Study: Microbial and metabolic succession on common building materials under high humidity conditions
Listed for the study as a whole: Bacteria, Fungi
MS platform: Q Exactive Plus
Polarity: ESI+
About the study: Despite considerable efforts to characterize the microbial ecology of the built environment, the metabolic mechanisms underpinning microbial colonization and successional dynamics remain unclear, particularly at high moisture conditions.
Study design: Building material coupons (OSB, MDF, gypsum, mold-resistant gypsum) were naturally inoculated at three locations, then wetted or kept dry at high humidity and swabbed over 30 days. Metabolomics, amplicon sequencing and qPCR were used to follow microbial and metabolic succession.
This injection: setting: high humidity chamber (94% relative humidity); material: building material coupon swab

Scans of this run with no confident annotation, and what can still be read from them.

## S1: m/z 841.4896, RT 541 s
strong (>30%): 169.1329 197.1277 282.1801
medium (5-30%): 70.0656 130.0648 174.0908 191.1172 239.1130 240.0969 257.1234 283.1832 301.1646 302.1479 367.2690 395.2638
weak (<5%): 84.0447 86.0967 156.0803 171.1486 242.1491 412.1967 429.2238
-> Fragments with one fitting formula: 130.0648 C9H8N+, 70.0656 C4H8N+. Often a marker: 70.0656 (proline immonium); isomers are possible.

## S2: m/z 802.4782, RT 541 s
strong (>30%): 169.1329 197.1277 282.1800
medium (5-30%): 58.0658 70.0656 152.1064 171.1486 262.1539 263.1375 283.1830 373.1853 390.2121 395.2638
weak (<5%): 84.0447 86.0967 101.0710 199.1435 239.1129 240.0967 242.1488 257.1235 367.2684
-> Fragments with one fitting formula: 70.0656 C4H8N+, 58.0658 C3H8N+.

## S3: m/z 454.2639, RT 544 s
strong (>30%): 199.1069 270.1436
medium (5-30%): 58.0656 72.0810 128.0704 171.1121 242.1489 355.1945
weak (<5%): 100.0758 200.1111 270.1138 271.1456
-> Fragments with one fitting formula: 128.0704 C6H10NO2+, 72.0810 C4H10N+, 58.0656 C3H8N+.

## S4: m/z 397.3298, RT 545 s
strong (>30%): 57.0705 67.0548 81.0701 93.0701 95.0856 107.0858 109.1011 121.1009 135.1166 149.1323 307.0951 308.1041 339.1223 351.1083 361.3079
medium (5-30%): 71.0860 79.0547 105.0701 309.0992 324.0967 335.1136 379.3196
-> Ion formula probably C24H45O4+.
Assigned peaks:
- 57.0705 = C4H9+
- 67.0548 = C5H7+
- 71.0860 = C5H11+
- 79.0547 = C6H7+
- 81.0701 = C6H9+
- 93.0701 = C7H9+
- 95.0856 = C7H11+
- 105.0701 = C8H9+
- 107.0858 = C8H11+
- 109.1011 = C8H13+
- 121.1009 = C9H13+
- 135.1166 = C10H15+
- 149.1323 = C11H17+
- 379.3196 = C24H43O3+ (loss of H2O)

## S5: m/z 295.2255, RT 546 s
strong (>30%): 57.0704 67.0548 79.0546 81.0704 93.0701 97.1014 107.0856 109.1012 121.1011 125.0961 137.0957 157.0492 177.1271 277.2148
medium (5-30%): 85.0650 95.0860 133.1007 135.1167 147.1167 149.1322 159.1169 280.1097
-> Ion formula C18H31O3+; adduct and structure open.
Assigned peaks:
- 57.0704 = C4H9+
- 67.0548 = C5H7+
- 79.0546 = C6H7+
- 81.0704 = C6H9+
- 85.0650 = C5H9O+
- 93.0701 = C7H9+
- 95.0860 = C7H11+
- 97.1014 = C7H13+
- 107.0856 = C8H11+
- 109.1012 = C8H13+
- 121.1011 = C9H13+
- 125.0961 = C8H13O+
- 133.1007 = C10H13+
- 135.1167 = C10H15+
- 137.0957 = C9H13O+
- 147.1167 = C11H15+
- 149.1322 = C11H17+
- 159.1169 = C12H15+
- 177.1271 = C12H17O+
- 277.2148 = C18H29O2+ (loss of H2O)

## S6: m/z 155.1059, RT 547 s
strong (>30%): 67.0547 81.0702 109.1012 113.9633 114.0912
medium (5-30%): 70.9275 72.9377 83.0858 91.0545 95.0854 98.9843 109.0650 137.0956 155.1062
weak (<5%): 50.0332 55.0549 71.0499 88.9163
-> Likely formula C9H14O2 ([M+H]+, ion C9H15O2+).
Candidates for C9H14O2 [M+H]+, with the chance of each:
- 5-pent-1-enyloxolan-2-one, CCCC=CC1CCC(=O)O1 (0.14)
- not listed (0.86)
Assigned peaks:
- 55.0549 = C4H7+
- 67.0547 = C5H7+ (loss of C4H8O2)
- 71.0499 = C4H7O+ (loss of C5H8O)
- 81.0702 = C6H9+ (loss of C3H6O2)
- 83.0858 = C6H11+ (loss of C3H4O2)
- 91.0545 = C7H7+ (loss of C2H8O2)
- 95.0854 = C7H11+ (loss of C2H4O2)
- 109.0650 = C7H9O+ (loss of C2H6O)
- 109.1012 = C8H13+ (loss of CH2O2)
- 137.0956 = C9H13O+ (loss of H2O)
- 155.1062 = C9H15O2+ precursor

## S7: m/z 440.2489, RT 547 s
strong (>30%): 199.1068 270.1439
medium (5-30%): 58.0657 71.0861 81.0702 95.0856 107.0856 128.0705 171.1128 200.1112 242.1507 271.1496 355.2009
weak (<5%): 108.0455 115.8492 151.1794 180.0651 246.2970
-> Ion formula probably C20H34N5O6+.
Assigned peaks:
- 58.0657 = C3H8N+
- 71.0861 = C5H11+
- 81.0702 = C6H9+
- 95.0856 = C7H11+
- 107.0856 = C8H11+
- 128.0705 = C6H10NO2+
- 171.1128 = C8H15N2O2+
- 180.0651 = C9H10NO3+
- 199.1068 = C9H15N2O3+
- 270.1439 = C12H20N3O4+

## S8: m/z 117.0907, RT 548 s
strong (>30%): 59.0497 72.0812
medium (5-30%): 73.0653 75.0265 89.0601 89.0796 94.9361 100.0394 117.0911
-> Ion formula C6H13O2+; adduct and structure open. This scan alone may not settle the call. Much of the strong signal is not assigned to this ion.

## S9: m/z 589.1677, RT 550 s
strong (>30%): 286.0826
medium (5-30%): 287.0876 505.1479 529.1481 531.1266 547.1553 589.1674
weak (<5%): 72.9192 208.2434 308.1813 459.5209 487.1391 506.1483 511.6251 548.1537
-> Likely formula C32H28O11 ([M+H]+, ion C32H29O11+). Class: Naphthopyrans.
Candidates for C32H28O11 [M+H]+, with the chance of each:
- Aurasperone E, COc1cc(OC)c2c(O)c3c(=O)cc(C)oc3c(-c3c(OC)cc4cc5c(c(O)c4c3OC)C(=O)CC(C)(O)O5)c2c1 (0.07)
- Rubasperone F, COc1cc(OC)c2c(O)c3c(=O)cc(C)oc3c(-c3c(OC)cc(OC)c4c(O)c5c(cc34)OC(C)(O)CC5=O)c2c1 (0.06)
- 2-hydroxydihydronigerone, COc1cc(OC)c2c(O)c3c(c(-c4c5cc(OC)cc(OC)c5c(O)c5c(=O)cc(C)oc45)c2c1)OC(C)(O)CC3=O (0.05)
- not listed (0.82)
Assigned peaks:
- 286.0826 = C16H14O5+•
- 487.1391 = C28H23O8+
- 505.1479 = C28H25O9+ (loss of C4H4O2)
- 529.1481 = C30H25O9+ (loss of C2H4O2)
- 531.1266 = C29H23O10+ (loss of C3H6O)
- 589.1674 = C32H29O11+ precursor

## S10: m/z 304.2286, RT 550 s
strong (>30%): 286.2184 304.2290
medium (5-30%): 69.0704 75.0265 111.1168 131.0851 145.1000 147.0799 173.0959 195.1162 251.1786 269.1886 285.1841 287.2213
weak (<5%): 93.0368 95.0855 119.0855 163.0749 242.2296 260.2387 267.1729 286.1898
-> Precursor loses H2O to 286.2184. Fragments with one fitting formula: 119.0855 C9H11+, 111.1168 C8H15+, 95.0855 C7H11+, 69.0704 C5H9+. Tentative formulas, best first: C16H34NO2S+, score 0.16.

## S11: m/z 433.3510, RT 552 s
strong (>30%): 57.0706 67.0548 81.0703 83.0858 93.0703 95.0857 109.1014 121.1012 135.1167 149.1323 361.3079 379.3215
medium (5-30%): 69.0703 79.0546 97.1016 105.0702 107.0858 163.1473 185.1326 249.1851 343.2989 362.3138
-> Likely formula C24H48O6 ([M+H]+, ion C24H49O6+).
Candidates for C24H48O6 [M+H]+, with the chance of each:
- CCCCCCCC(O)C(O)CCC(O)C(O)CCCCCCCCCCC(=O)O (in silico) (0.06)
- Tetrasclerol F, CCCCCCCCCC(O)C(O)CCC(O)C(O)CCCCCCCCC(=O)O (0.04)
- not listed (0.90)
Assigned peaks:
- 57.0706 = C4H9+
- 67.0548 = C5H7+
- 69.0703 = C5H9+
- 79.0546 = C6H7+
- 81.0703 = C6H9+
- 83.0858 = C6H11+
- 93.0703 = C7H9+
- 95.0857 = C7H11+
- 97.1016 = C7H13+
- 105.0702 = C8H9+
- 107.0858 = C8H11+
- 109.1014 = C8H13+
- 121.1012 = C9H13+
- 135.1167 = C10H15+
- 149.1323 = C11H17+
- 163.1473 = C12H19+
- 185.1326 = C14H17+
- 343.2989 = C24H39O+ (loss of H10O5)
- 379.3215 = C24H43O3+ (loss of 3 H2O)

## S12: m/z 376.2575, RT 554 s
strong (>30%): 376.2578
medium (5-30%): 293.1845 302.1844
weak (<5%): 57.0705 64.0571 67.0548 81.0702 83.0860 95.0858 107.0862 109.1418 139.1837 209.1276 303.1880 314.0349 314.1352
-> Likely formula C21H33N3O3 ([M+H]+, ion C21H34N3O3+). This scan alone may not settle the call.
Candidates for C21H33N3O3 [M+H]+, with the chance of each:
- CC(C)(C)C(=O)Nc1cc(NC(=O)C(C)(C)C)cc(NC(=O)C(C)(C)C)c1 (0.43)
- CC(C)CC(=O)Nc1cc(NC(=O)C(C)(C)C)cc(NC(=O)C(C)(C)C)c1 (0.04)
- not listed (0.53)
Assigned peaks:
- 57.0705 = C4H9+
- 67.0548 = C5H7+
- 81.0702 = C6H9+
- 83.0860 = C6H11+
- 95.0858 = C7H11+
- 107.0862 = C8H11+
- 209.1276 = C11H17N2O2+
- 293.1845 = C16H25N2O3+ (loss of C5H9N)
- 376.2578 = C21H34N3O3+ precursor

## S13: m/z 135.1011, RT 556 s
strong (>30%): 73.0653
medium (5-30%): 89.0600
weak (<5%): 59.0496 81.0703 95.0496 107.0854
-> [M+H]+ of C6H14O3, probably 2-(2-Ethoxyethoxy)ethanol, CCOCCOCCO. Class: Organooxygen compounds.
Candidates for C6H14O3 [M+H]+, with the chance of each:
- 2-(2-Ethoxyethoxy)ethanol, CCOCCOCCO (0.80)
- not listed (0.20)
Assigned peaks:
- 73.0653 = C4H9O+ (*CCOCC)
- 89.0600 = C4H9O2+ (loss of C2H6O)

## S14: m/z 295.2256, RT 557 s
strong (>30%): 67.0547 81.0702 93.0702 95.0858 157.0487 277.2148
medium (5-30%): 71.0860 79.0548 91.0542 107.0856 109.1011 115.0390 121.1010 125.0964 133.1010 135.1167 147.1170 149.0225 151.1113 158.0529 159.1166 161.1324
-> Likely formula C18H30O3 ([M+H]+, ion C18H31O3+).
Assigned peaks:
- 67.0547 = C5H7+
- 71.0860 = C5H11+
- 79.0548 = C6H7+
- 81.0702 = C6H9+
- 91.0542 = C7H7+
- 93.0702 = C7H9+
- 95.0858 = C7H11+
- 107.0856 = C8H11+
- 109.1011 = C8H13+
- 115.0390 = C5H7O3+
- 121.1010 = C9H13+
- 125.0964 = C8H13O+
- 133.1010 = C10H13+
- 135.1167 = C10H15+
- 147.1170 = C11H15+
- 151.1113 = C10H15O+
- 159.1166 = C12H15+
- 161.1324 = C12H17+
- 277.2148 = C18H29O2+ (loss of H2O)

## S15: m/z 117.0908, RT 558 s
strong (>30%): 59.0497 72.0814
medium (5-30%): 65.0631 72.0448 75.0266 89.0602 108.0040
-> Ion formula C6H13O2+; adduct and structure open. This scan alone may not settle the call. Much of the strong signal is not assigned to this ion.
